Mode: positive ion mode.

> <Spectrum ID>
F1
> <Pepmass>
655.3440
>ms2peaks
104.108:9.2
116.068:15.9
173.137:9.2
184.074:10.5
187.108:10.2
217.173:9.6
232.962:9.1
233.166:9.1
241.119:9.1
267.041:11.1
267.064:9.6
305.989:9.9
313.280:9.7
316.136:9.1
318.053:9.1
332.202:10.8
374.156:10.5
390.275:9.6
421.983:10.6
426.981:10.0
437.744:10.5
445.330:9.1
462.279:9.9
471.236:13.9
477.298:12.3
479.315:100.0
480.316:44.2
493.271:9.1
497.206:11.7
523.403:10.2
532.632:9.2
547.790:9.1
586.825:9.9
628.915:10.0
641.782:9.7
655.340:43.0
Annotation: Losses from the precursor: C6H8O6 to 479.315. Small ions: 104.108 C5H14NO+. No formula scored well. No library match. RT = 493 s

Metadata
Source: Mus musculus
Acquired on: maXis
Preparation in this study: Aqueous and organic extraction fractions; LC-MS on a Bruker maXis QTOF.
Sample metadata: extract: aqueous
Study: Mouse dataset
